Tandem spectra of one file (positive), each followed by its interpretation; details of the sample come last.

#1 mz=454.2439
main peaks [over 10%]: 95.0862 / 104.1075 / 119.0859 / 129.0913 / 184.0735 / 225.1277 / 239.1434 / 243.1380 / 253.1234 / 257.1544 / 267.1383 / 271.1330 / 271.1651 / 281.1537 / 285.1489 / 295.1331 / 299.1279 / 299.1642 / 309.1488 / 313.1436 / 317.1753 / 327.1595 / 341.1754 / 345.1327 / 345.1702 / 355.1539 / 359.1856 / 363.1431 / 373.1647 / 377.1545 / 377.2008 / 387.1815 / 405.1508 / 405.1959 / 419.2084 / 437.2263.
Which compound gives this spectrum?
Neutral losses: H2O + NH3 to 419.2084. Low-mass fragments fit 129.0913 C7H13O2+, 119.0859 C9H11+, 104.1075 C5H14NO+, 95.0862 C7H11+. Often a marker: 104.1075 (choline); isomers are possible. No formula scored well. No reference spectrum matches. tR 9.3 min.

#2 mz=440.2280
main peaks [over 10%]: 145.0862 [C7H13O3+] / 173.0962 [C12H13O+] / 183.1168 [C14H15+] / 211.1130 [C15H15O+] / 215.1077 [C14H15O2+] / 225.1276 [C16H17O+] / 229.1228 [C15H17O2+] / 239.1077 [C16H15O2+] / 243.1387 [C16H19O2+] / 253.1229 / 257.1175 / 257.1534 / 267.1385 / 271.1334 / 281.1181 / 285.1490 / 289.1445 [C17H21O4+] / 295.1331 [C19H19O3+] / 299.1286 / 299.1647 [C19H23O3+] / 303.1594 [C18H23O4+] / 313.1440 [C19H21O4+] / 313.1806 [C20H25O3+] / 317.1384 / 317.1760 [C19H25O4+] / 327.1599 [C20H23O4+] / 331.1544 [C19H23O5+] / 341.1388 [C20H21O5+] / 345.1701 [C20H25O5+] / 349.1650 [C19H25O6+] / 359.1494 [C20H23O6+] / 363.1802 [C20H27O6+] / 373.1650 [C21H25O6+] / 391.1748 / 405.1860 / 423.2007.
Identity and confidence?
Likely formula C22H30O8 ([M+NH4]+, ion C22H34NO8+). Estimated probability 0.99. tR 9.4 min.

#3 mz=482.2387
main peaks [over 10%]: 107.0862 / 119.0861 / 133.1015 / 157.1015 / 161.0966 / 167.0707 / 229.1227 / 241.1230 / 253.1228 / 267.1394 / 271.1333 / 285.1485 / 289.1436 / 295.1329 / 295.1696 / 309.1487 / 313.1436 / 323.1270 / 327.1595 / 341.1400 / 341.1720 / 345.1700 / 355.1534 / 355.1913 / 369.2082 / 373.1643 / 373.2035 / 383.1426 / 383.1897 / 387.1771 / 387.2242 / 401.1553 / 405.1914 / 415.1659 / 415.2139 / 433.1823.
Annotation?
Likely formula C24H32O9 ([M+NH4]+, ion C24H36NO9+). tR 9.4 min.

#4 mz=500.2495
main peaks [over 10%]: 95.0497 [C6H7O+] / 109.0653 [C7H9O+] / 119.0859 [C9H11+] / 133.1015 [C10H13+] / 167.0714 [C9H11O3+] / 173.0960 [C12H13O+] / 191.1066 [C12H15O2+] / 211.1129 [C15H15O+] / 215.1068 [C14H15O2+] / 229.1232 [C15H17O2+] / 239.1077 [C16H15O2+] / 241.1247 / 253.1249 / 257.1175 [C16H17O3+] / 271.1336 [C17H19O3+] / 281.1179 / 285.1494 / 299.1284 / 313.1440 / 317.1394 / 327.1227 / 327.1599 / 331.1552 / 341.1383 / 345.1723 / 355.1544 [C21H23O5+] / 359.1495 / 373.1642 / 377.1601 / 391.1758 [C21H27O7+] / 401.1548 / 405.1912 [C22H29O7+] / 419.1706 [C22H27O8+] / 423.2072 / 433.1825 / 451.1985 [C23H31O9+].
Annotation?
Likely formula C24H34O10 ([M+NH4]+, ion C24H38NO10+). Estimated probability 0.87. tR 9.3 min.

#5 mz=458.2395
main peaks [over 10%]: 107.0860 [C8H11+] / 133.1013 [C10H13+] / 145.1012 [C11H13+] / 173.0960 [C12H13O+] / 187.1118 [C13H15O+] / 201.0917 [C13H13O2+] / 203.1071 [C13H15O2+] / 205.0857 / 211.1128 [C15H15O+] / 215.1073 [C14H15O2+] / 229.1226 [C15H17O2+] / 239.1087 / 243.1024 [C15H15O3+] / 243.1380 [C16H19O2+] / 257.1175 / 271.1332 / 275.1281 / 285.1176 / 285.1450 / 289.1437 / 299.1281 / 303.1237 / 303.1600 / 313.1440 [C19H21O4+] / 317.1385 / 331.1543 [C19H23O5+] / 335.1491 / 345.1338 [C19H21O6+] / 349.1649 [C19H25O6+] / 359.1486 / 363.1386 / 363.1800 / 377.1598 [C20H25O7+] / 381.1946 / 391.1767 [C21H27O7+] / 409.1884 [C21H29O8+].
Which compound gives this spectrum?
Likely formula C22H32O9 ([M+NH4]+, ion C22H36NO9+). Estimated probability 0.89. tR 9.3 min.

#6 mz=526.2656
main peaks [over 10%]: 93.0705 [C7H9+] / 95.0498 [C6H7O+] / 95.0861 [C7H11+] / 98.0970 / 107.0860 [C8H11+] / 109.0651 [C7H9O+] / 109.1018 [C8H13+] / 115.0391 [C5H7O3+] / 119.0859 [C9H11+] / 121.1015 [C9H13+] / 123.0809 [C8H11O+] / 135.0809 [C9H11O+] / 145.1013 [C11H13+] / 159.0808 [C11H11O+] / 171.1164 / 177.0914 [C11H13O2+] / 269.1180 [C17H17O3+] / 283.1328 / 297.1484 / 325.1439 / 339.1589 / 353.1402 / 357.1704 / 367.1541 / 381.1684 / 385.1650 / 399.1820 [C23H27O6+] / 410.3061 / 417.1977 / 427.1738 / 431.2099 / 445.1871 [C24H29O8+] / 459.2037 [C25H31O8+] / 477.2221 / 491.2314 / 508.2836.
Which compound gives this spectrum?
Composition C26H40NO10+; not identified further. Estimated probability 0.93. tR 9.3 min.

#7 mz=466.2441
main peaks [over 10%]: 93.0706 [C7H9+] / 107.0858 [C8H11+] / 109.0653 [C7H9O+] / 119.0858 [C9H11+] / 147.0806 [C10H11O+] / 171.1168 [C13H15+] / 173.0959 [C12H13O+] / 199.1120 [C14H15O+] / 237.1285 [C17H17O+] / 241.1227 [C16H17O2+] / 255.1380 [C17H19O2+] / 269.1537 [C18H21O2+] / 279.1386 / 283.1335 / 283.1692 / 293.1535 / 297.1128 / 297.1490 / 311.1279 / 311.1651 / 315.1599 [C19H23O4+] / 321.1491 [C21H21O3+] / 325.1427 / 325.1808 [C21H25O3+] / 329.1753 [C20H25O4+] / 339.1595 [C21H23O4+] / 343.1921 [C21H27O4+] / 353.1750 [C22H25O4+] / 357.1704 [C21H25O5+] / 371.1857 [C22H27O5+] / 385.1639 / 389.1988 [C22H29O6+] / 399.1807 [C23H27O6+] / 417.1940 / 431.2032 / 449.2212.
Annotation?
Likely formula C24H32O8 ([M+NH4]+, ion C24H36NO8+). Estimated probability 0.97. tR 9.3 min.

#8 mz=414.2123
main peaks [over 10%]: 107.0496 [C7H7O+] / 149.0599 [C9H9O2+] / 163.1120 [C11H15O+] / 213.0916 [C14H13O2+] / 219.1744 [C15H23O+] / 245.1174 / 259.1336 / 267.1228 [C14H19O5+] / 273.1122 / 277.1434 [C16H21O4+] / 285.1331 / 287.1279 [C17H19O4+] / 305.1391 [C17H21O5+] / 323.1847 / 333.1331 / 337.1640 / 347.1485 / 365.1590. other peaks [up to 10%]: 83.0498 [C5H7O+] / 101.0601 [C5H9O2+] / 159.0809 [C11H11O+] / 185.0960 [C13H13O+] / 199.1120 [C14H15O+] / 203.1067 [C13H15O2+] / 217.1224 [C14H17O2+] / 227.1074 [C15H15O2+] / 231.1021 / 231.1381 [C15H19O2+] / 255.1385 [C17H19O2+] / 287.1639 / 291.1226 / 291.1591 [C17H23O4+] / 315.1222 / 319.1541 [C18H23O5+] / 341.1965 [C18H29O6+] / 347.1860.
Best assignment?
Likely formula C20H28O8 ([M+NH4]+, ion C20H32NO8+). Estimated probability 0.84. tR 9.3 min.

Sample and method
Source given for the study: environmental samples
Mass spectrometer: Q Exactive
Study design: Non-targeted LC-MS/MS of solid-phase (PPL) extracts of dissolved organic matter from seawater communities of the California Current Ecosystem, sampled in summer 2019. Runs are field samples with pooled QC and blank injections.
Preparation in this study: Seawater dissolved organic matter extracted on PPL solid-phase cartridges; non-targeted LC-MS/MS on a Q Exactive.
Extract: PPL solid-phase extraction
Setting: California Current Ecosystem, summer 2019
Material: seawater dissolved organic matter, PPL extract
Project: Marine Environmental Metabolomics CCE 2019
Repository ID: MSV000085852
